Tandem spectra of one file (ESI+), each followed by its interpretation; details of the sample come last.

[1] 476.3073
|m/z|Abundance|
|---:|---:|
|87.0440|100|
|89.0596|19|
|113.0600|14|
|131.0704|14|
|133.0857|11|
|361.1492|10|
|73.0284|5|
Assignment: [M+NH4]+ of C20H42O11, probably decaethylene glycol, OCCOCCOCCOCCOCCOCCOCCOCCOCCOCCO. Estimated probability 0.71. Observed at 438 s.
Chance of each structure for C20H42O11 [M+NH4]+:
0.71 decaethylene glycol, OCCOCCOCCOCCOCCOCCOCCOCCOCCOCCO
0.03 COC(COCCOCCOCCOCCOCCOCCOCCOCCO)OC
0.26 none of these
Peaks:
73.0284 C3H5O2+
87.0440 C4H7O2+
89.0596 C4H9O2+
113.0600 C6H9O2+
131.0704 C6H11O3+
133.0857 C6H13O3+

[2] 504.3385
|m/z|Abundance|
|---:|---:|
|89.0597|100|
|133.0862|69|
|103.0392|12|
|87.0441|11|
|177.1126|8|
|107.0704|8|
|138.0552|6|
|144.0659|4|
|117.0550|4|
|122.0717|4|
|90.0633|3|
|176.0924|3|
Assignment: C22H50NO11+; most likely C22H46O11 as [M+NH4]+. No structure assigned. Estimated probability 0.85. Observed at 366 s.
Chance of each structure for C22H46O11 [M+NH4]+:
0.10 CCOCCOCCOCCOCCOCCOCCOCCOCCOCCOCCO
0.07 OCCOCCOCCOCCOCCCCOCCOCCOCCOCCOCCO
0.83 none of these
Peaks:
87.0441 C4H7O2+
89.0597 C4H9O2+
103.0392 C4H7O3+
107.0704 C4H11O3+
117.0550 C5H9O3+
133.0862 C6H13O3+
177.1126 C8H17O4+

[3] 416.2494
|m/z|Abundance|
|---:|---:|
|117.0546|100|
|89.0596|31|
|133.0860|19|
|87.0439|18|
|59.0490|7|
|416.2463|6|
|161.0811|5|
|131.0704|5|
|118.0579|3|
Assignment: [M+NH4]+ of C17H34O10, probably COC(=O)COCCOCCOCCOCCOCCOCCOCCO. Estimated probability 0.70. Observed at 381 s.
Chance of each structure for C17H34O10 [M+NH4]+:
0.70 COC(=O)COCCOCCOCCOCCOCCOCCOCCO
0.04 O=C(O)CCOCCOCCOCCOCCOCCOCCOCCO
0.26 none of these
Peaks:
59.0490 C3H7O+
87.0439 C4H7O2+
89.0596 C4H9O2+
117.0546 C5H9O3+
131.0704 C6H11O3+
133.0860 C6H13O3+
161.0811 C7H13O4+
416.2463 precursor

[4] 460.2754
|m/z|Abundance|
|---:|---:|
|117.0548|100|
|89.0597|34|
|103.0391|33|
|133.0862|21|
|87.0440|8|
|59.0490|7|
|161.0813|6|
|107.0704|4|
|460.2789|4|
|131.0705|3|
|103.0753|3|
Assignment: [M+NH4]+ of C19H38O11, probably COC(=O)COCCOCCOCCOCCOCCOCCOCCOCCO. Estimated probability 0.72. Observed at 355 s.
Chance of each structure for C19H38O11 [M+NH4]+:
0.72 COC(=O)COCCOCCOCCOCCOCCOCCOCCOCCO
0.05 O=C(O)CCOCCOCCOCCOCCOCCOCCOCCOCCO
0.23 none of these
Peaks:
59.0490 C3H7O+
87.0440 C4H7O2+
89.0597 C4H9O2+
103.0391 C4H7O3+
107.0704 C4H11O3+
117.0548 C5H9O3+
133.0862 C6H13O3+
161.0813 C7H13O4+
460.2789 precursor

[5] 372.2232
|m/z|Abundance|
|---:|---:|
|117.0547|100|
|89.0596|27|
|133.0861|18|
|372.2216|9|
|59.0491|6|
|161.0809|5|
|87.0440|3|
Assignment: [M+NH4]+ of C15H30O9, probably COC(=O)COCCOCCOCCOCCOCCOCCO. Estimated probability 0.73. Observed at 350 s.
Chance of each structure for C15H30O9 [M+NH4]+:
0.73 COC(=O)COCCOCCOCCOCCOCCOCCO
0.05 O=C(O)CCOCCOCCOCCOCCOCCOCCO
0.22 none of these
Peaks:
59.0491 C3H7O+
89.0596 C4H9O2+
117.0547 C5H9O3+
133.0861 C6H13O3+
161.0809 C7H13O4+
372.2216 precursor

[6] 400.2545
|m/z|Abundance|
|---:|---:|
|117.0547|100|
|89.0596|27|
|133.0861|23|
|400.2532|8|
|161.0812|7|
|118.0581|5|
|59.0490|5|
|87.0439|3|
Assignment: C17H38NO9+; most likely C17H34O9 as [M+NH4]+. No structure assigned. Estimated probability 0.87. Observed at 353 s.
Chance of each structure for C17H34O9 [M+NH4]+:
0.50 CCOCCOCCOCCOCCOCCOCCOCC(=O)OC
0.14 CCOC(=O)CCOCCOCCOCCOCCOCCOCCO
0.36 none of these
Peaks:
59.0490 C3H7O+
89.0596 C4H9O2+
117.0547 C5H9O3+
133.0861 C6H13O3+
161.0812 C7H13O4+
400.2532 precursor

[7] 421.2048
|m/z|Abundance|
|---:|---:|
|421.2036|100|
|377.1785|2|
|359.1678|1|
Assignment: Tentatively COC(=O)COCCOCCOCCOCCOCCOCCOCCO (C17H34O10, [M+Na]+). This ion alone may not settle the call. Estimated probability 0.65. Observed at 383 s.
Peaks:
359.1678 C15H28NaO8+ (loss of C2H6O2)
377.1785 C15H30NaO9+ (loss of C2H4O)
421.2036 precursor

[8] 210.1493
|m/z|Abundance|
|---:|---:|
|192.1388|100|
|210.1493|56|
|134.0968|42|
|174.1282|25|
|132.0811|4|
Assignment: [M+H]+ of C12H19NO2, probably 1-[N-(2-hydroxypropyl)anilino]propan-2-ol, CC(O)CN(CC(C)O)c1ccccc1. Estimated probability 0.71. Observed at 346 s.
Chance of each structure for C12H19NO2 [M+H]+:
0.71 1-[N-(2-hydroxypropyl)anilino]propan-2-ol, CC(O)CN(CC(C)O)c1ccccc1
0.04 1-[2-(2-hydroxypropylamino)phenyl]propan-2-ol, CC(O)CNc1ccccc1CC(C)O
0.25 none of these
Peaks:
134.0968 C9H12N+ (loss of C3H8O2)
174.1282 C12H16N+ (loss of 2 H2O)
192.1388 C12H18NO+ (loss of H2O)
210.1493 precursor

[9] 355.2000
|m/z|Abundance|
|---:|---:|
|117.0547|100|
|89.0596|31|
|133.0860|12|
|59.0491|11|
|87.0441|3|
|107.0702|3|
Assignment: Low-mass fragments fit 133.0860 C6H13O3+, 117.0547 C5H9O3+, 89.0596 C4H9O2+, 59.0491 C3H7O+. Possible markers: 89.0596 (polyethylene glycol unit). Observed at 353 s.

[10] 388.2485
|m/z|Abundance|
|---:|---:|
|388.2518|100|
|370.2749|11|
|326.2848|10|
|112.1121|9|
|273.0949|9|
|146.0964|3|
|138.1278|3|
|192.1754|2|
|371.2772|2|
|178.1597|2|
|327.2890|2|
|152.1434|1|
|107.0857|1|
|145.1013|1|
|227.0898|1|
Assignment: Low-mass fragments fit 152.1434 C10H18N+, 146.0964 C10H12N+, 145.1013 C11H13+, 138.1278 C9H16N+, 112.1121 C7H14N+, 107.0857 C8H11+. Observed at 421 s.

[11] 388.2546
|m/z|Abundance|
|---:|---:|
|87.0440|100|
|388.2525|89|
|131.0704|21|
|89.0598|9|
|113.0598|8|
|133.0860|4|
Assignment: Tentatively Octaethylene glycol, OCCOCCOCCOCCOCCOCCOCCOCCO or a related isomer (C16H34O9, [M+NH4]+). Estimated probability 0.64. Observed at 383 s.
Chance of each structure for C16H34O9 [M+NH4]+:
0.32 Octaethylene glycol, OCCOCCOCCOCCOCCOCCOCCOCCO
0.68 none of these
Peaks:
87.0440 C4H7O2+
89.0598 C4H9O2+
113.0598 C6H9O2+
131.0704 C6H11O3+
388.2525 precursor

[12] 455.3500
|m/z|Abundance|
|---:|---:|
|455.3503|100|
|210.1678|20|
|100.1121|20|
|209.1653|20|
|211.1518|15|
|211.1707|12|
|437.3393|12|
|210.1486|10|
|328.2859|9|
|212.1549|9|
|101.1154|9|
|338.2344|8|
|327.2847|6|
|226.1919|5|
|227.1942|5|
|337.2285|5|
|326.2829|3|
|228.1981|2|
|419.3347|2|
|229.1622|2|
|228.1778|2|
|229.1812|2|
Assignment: Mass differences fit H2O to 437.3393. Low-mass fragments fit 100.1121 C6H14N+. Observed at 433 s.

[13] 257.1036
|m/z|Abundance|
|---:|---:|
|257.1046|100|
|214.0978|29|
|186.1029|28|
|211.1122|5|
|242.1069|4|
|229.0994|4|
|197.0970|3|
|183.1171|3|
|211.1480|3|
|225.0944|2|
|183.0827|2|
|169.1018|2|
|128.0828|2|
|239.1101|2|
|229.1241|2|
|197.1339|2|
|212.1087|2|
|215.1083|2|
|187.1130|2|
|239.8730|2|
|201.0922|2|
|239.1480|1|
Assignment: [M+H]+ of C13H12N4O2, probably Lumiflavin, Cc1cc2nc3c(O)nc(=O)nc-3n(C)c2cc1C. This scan alone may not settle the call. Estimated probability 0.77. Observed at 387 s.
Chance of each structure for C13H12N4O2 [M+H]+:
0.77 Lumiflavin, Cc1cc2nc3c(O)nc(=O)nc-3n(C)c2cc1C
0.23 none of these
Peaks:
186.1029 C11H12N3+ (loss of C2HNO2)
214.0978 C12H12N3O+ (loss of HNCO)
257.1046 precursor

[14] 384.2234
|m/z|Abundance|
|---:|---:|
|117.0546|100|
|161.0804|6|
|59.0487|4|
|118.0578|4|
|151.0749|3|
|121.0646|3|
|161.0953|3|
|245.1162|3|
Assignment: Tentatively CCOC(=O)CCOCCOCCOCCOCCOCC(=O)OC (C16H30O9, [M+NH4]+). Estimated probability 0.62. Observed at 418 s.
Chance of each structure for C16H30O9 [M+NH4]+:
0.62 CCOC(=O)CCOCCOCCOCCOCCOCC(=O)OC
0.38 none of these
Peaks:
59.0487 C3H7O+
117.0546 C5H9O3+
161.0804 C7H13O4+

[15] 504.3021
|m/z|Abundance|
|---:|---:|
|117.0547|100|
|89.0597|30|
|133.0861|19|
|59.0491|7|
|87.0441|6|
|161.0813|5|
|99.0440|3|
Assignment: [M+NH4]+ of C21H42O12, probably COC(=O)COCCOCCOCCOCCOCCOCCOCCOCCOCCO. Estimated probability 0.79. Observed at 394 s.
Chance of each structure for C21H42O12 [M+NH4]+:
0.79 COC(=O)COCCOCCOCCOCCOCCOCCOCCOCCOCCO
0.21 none of these
Peaks:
59.0491 C3H7O+
87.0441 C4H7O2+
89.0597 C4H9O2+
117.0547 C5H9O3+
133.0861 C6H13O3+
161.0813 C7H13O4+

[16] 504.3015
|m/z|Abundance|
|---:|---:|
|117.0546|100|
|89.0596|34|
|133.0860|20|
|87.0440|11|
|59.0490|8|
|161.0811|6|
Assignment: [M+NH4]+ of C21H42O12, probably COC(=O)COCCOCCOCCOCCOCCOCCOCCOCCOCCO. Estimated probability 0.79. Observed at 435 s.
Chance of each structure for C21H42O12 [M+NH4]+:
0.79 COC(=O)COCCOCCOCCOCCOCCOCCOCCOCCOCCO
0.21 none of these
Peaks:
59.0490 C3H7O+
87.0440 C4H7O2+
89.0596 C4H9O2+
117.0546 C5H9O3+
133.0860 C6H13O3+
161.0811 C7H13O4+

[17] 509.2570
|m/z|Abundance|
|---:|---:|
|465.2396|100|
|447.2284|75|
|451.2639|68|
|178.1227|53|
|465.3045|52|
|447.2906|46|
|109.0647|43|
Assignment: Composition C21H42NaO12+; not identified further. This ion alone may not settle the call. Observed at 436 s.

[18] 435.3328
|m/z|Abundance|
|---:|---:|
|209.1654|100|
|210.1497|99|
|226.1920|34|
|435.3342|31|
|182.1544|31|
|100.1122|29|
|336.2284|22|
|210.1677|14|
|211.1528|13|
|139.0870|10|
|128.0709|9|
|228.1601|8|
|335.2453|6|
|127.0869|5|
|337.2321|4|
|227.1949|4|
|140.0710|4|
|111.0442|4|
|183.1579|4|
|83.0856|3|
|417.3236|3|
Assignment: C24H43N4O3+; most likely C24H42N4O3 as [M+H]+. No structure assigned. Estimated probability 0.75. Observed at 421 s.
Peaks:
100.1122 C6H14N+
127.0869 C6H11N2O+
128.0709 C6H10NO2+
139.0870 C7H11N2O+
140.0710 C7H10NO2+
182.1544 C11H20NO+
209.1654 C12H21N2O+
210.1497 C12H20NO2+
226.1920 C12H24N3O+
228.1601 C12H22NO3+
336.2284 C18H30N3O3+ (loss of C6H13N)
435.3342 precursor

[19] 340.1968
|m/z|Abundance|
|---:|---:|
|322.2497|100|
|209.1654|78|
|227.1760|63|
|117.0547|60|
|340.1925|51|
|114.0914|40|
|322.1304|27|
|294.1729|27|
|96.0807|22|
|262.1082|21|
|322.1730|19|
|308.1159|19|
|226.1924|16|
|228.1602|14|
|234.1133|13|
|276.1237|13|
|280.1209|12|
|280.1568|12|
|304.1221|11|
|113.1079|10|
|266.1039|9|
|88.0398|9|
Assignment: Low-mass fragments fit 117.0547 C5H9O3+, 114.0914 C6H12NO+, 96.0807 C6H10N+, 88.0398 C3H6NO2+. Observed at 369 s.

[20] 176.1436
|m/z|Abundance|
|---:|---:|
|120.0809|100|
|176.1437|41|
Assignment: Composition C12H18N+; not identified further. This scan alone may not settle the call. Estimated probability 0.96. Observed at 407 s.
Peaks:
120.0809 C8H10N+ (loss of C4H8)
176.1437 precursor

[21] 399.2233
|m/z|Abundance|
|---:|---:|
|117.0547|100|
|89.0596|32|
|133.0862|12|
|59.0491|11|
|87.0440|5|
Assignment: Tentatively COC(=O)COCCOCCOCCOCCOCCOCCOCCO (C17H34O10, [M+H]+). Estimated probability 0.60. Observed at 386 s.
Chance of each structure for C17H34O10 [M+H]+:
0.60 COC(=O)COCCOCCOCCOCCOCCOCCOCCO
0.05 O=C(O)CCOCCOCCOCCOCCOCCOCCOCCO
0.35 none of these
Peaks:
59.0491 C3H7O+
87.0440 C4H7O2+
89.0596 C4H9O2+
117.0547 C5H9O3+
133.0862 C6H13O3+

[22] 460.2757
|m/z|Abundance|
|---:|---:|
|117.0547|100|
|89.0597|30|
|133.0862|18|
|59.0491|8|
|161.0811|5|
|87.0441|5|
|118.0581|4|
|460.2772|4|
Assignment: [M+NH4]+ of C19H38O11, probably COC(=O)COCCOCCOCCOCCOCCOCCOCCOCCO. Estimated probability 0.73. Observed at 414 s.
Chance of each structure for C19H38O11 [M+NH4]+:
0.73 COC(=O)COCCOCCOCCOCCOCCOCCOCCOCCO
0.05 O=C(O)CCOCCOCCOCCOCCOCCOCCOCCOCCO
0.22 none of these
Peaks:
59.0491 C3H7O+
87.0441 C4H7O2+
89.0597 C4H9O2+
117.0547 C5H9O3+
133.0862 C6H13O3+
161.0811 C7H13O4+
460.2772 precursor

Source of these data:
Source given for the study: environmental samples
MS platform: Q Exactive
Preparation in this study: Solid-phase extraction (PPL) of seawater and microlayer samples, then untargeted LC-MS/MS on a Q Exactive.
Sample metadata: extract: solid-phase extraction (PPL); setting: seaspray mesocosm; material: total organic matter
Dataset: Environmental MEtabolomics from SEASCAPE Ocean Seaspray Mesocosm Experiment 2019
